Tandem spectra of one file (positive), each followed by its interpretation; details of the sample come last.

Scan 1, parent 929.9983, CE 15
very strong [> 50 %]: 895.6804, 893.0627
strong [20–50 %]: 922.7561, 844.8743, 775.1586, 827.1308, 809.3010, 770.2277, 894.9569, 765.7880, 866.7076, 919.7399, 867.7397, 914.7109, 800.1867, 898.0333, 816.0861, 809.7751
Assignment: Unassigned. The spectrum may be mixed. RT = 604 s

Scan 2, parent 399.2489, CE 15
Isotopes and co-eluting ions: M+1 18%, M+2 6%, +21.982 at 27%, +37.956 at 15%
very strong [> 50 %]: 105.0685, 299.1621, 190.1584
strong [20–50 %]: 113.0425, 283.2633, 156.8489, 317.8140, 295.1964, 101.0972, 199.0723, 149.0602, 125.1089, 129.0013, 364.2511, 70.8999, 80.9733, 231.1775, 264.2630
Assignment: [M+H]+ of C18H39O7P; best candidate, uncertain: Tri(butoxyethyl)phosphate, CCCCOCCOP(=O)(OCCOCCCC)OCCOCCCC. Some main peaks are unassigned, so the spectrum may be mixed. RT = 721 s

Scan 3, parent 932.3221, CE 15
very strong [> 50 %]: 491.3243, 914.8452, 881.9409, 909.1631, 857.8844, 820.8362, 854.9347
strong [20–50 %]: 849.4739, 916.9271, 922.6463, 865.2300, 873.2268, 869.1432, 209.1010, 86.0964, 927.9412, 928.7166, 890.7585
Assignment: Unassigned. The spectrum may be mixed. RT = 637 s

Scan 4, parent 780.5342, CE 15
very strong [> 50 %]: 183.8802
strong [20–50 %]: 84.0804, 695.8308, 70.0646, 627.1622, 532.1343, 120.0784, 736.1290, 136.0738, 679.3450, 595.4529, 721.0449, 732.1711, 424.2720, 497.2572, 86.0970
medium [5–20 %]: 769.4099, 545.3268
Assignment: Unknown. The spectrum may be mixed. RT = 583 s

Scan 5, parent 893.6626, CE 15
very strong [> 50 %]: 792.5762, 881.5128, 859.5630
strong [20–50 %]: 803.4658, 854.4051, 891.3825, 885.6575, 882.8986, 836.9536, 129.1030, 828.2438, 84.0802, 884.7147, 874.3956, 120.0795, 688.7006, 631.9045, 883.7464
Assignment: Unknown. The spectrum may be mixed. RT = 578 s

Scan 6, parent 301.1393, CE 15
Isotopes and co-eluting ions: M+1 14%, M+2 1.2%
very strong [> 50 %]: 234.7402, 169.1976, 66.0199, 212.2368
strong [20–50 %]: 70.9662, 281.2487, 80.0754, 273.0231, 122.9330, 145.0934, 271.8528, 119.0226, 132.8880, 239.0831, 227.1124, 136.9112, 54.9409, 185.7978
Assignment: Unknown. RT = 729 s

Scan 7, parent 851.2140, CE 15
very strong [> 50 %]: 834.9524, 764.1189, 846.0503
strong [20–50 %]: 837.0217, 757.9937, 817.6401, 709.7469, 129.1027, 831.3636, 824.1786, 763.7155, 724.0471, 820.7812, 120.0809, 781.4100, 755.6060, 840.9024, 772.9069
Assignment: Unknown. The spectrum may be mixed. RT = 585 s

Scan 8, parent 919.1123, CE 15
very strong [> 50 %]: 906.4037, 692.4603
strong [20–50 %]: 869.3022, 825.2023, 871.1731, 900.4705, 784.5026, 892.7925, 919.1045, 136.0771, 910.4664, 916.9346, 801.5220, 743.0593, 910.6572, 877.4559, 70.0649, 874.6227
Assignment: No confident match or formula. The spectrum may be mixed. RT = 597 s

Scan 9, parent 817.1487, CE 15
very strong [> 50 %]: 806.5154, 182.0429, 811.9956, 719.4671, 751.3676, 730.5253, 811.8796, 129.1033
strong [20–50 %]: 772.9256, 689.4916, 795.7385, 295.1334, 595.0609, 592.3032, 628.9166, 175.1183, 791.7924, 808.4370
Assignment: Unassigned. The spectrum may be mixed. RT = 607 s

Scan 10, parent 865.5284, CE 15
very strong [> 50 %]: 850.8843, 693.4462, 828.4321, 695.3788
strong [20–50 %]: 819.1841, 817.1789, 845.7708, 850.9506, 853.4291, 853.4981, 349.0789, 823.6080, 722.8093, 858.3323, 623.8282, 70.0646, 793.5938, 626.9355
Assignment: No confident match or formula. The spectrum may be mixed. RT = 619 s

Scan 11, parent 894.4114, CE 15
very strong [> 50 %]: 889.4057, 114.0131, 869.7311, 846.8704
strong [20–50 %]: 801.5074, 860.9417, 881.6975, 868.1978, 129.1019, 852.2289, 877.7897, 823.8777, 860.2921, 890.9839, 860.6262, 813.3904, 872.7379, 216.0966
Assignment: No confident match or formula. The spectrum may be mixed. RT = 582 s

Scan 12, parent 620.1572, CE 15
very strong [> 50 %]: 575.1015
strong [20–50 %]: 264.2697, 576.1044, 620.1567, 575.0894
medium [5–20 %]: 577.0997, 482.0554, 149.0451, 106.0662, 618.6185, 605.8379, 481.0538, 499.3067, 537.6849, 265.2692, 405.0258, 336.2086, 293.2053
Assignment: Precursor loses C2H7N to 575.1015. Formula candidates: C21H35NO18P+ (score 0.29, explains 71%). RT = 738 s

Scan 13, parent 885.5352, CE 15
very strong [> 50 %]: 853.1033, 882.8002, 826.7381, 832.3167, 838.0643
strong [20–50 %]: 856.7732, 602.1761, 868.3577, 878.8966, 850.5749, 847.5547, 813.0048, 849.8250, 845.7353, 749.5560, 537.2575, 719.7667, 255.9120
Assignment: Unassigned. The spectrum may be mixed. RT = 602 s

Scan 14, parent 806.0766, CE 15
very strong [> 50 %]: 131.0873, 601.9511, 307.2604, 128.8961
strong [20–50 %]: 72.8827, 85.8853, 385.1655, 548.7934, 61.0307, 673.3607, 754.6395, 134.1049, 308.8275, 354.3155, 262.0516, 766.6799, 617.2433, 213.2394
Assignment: Ion formula probably C21H36KN7O16P3S+. This ion alone may not settle the call. Some main peaks are unassigned, so the spectrum may be mixed. The spectrum may be mixed. RT = 636 s

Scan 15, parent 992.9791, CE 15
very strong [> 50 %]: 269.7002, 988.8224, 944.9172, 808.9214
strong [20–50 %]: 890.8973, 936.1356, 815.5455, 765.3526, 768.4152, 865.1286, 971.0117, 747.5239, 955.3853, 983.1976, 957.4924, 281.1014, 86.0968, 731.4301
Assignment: Unassigned. The spectrum may be mixed. RT = 609 s

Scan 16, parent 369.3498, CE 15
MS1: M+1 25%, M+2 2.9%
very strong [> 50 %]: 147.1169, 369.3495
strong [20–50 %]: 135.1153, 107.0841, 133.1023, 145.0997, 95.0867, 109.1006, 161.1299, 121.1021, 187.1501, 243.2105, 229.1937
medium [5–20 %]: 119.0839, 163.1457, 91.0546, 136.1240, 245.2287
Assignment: Ion formula probably C27H45+. RT = 776 s.
Peak formulas, by exact mass: 91.0546 C7H7+; 95.0867 C7H11+; 107.0841 C8H11+; 109.1006 C8H13+; 119.0839 C9H11+; 121.1021 C9H13+; 133.1023 C10H13+; 135.1153 C10H15+; 145.0997 C11H13+; 147.1169 C11H15+; 163.1457 C12H19+; 229.1937 C17H25+ (C10H20 lost); 243.2105 C18H27+ (C9H18 lost); 369.3495 C27H45+ precursor

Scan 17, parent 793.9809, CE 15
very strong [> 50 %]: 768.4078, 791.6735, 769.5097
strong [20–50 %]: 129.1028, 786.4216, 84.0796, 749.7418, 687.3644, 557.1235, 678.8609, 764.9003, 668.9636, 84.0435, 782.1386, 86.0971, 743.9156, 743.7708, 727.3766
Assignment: No annotation. The spectrum may be mixed. RT = 582 s

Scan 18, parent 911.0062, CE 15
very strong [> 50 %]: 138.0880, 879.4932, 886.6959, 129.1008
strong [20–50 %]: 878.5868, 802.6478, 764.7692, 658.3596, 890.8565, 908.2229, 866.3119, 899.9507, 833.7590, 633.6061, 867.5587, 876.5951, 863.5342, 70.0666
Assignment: Unassigned. The spectrum may be mixed. RT = 590 s

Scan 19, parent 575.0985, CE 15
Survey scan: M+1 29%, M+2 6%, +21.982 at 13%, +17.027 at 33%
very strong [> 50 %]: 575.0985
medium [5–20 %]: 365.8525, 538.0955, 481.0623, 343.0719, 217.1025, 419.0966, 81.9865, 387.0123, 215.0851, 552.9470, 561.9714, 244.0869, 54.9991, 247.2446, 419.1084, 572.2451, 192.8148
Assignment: Not annotated. RT = 740 s

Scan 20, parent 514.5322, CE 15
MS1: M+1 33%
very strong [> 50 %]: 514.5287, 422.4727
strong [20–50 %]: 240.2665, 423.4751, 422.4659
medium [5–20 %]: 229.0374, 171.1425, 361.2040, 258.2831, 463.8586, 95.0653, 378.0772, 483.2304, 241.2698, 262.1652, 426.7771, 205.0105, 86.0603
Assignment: Ion formula probably C36H68N+. RT = 748 s.
Peak formulas, by exact mass: 240.2665 C16H34N+; 422.4659 C29H60N+ (C7H8 lost); 422.4727 C29H60N+ (C7H8 lost); 514.5287 C36H68N+ precursor
Structure candidates for C36H68N [M]+, most likely first: 0.20 benzyl-methyl-di(tetradecyl)azanium, CCCCCCCCCCCCCC[N+](C)(CCCCCCCCCCCCCC)Cc1ccccc1; 0.80 not listed

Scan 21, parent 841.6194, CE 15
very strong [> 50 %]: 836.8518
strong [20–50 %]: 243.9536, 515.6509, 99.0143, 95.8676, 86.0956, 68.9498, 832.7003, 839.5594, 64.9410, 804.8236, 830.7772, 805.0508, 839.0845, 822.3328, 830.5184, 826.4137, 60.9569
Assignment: No annotation. The spectrum may be mixed. RT = 582 s

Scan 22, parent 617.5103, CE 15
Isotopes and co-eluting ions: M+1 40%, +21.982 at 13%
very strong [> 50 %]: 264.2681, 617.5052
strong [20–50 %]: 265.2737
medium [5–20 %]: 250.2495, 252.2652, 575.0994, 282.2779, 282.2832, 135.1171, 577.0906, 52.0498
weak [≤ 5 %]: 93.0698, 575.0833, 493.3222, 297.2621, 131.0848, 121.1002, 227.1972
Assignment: Formula candidates: C34H69N2O7+ (score 0.12, explains 69%). RT = 768 s

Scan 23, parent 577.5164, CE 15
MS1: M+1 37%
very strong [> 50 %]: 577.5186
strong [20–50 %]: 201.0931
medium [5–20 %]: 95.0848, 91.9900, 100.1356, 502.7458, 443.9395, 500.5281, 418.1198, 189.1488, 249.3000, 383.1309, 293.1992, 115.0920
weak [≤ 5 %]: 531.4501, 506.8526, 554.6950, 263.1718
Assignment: Ion formula probably C37H69O4+. This scan alone may not settle the call. RT = 742 s

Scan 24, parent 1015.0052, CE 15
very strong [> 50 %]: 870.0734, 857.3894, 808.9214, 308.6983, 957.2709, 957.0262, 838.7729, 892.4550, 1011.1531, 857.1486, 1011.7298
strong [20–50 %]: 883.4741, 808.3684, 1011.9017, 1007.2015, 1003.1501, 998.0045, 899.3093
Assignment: No annotation. The spectrum may be mixed. RT = 619 s

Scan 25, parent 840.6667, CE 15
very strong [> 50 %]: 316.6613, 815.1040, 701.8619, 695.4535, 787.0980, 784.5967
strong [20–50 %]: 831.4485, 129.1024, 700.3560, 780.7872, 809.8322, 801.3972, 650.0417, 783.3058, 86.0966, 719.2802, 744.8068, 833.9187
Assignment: Precursor loses C4H8 to 784.5967. The spectrum may be mixed. RT = 605 s

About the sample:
Acquired on: Waters SYNAPT G2-S
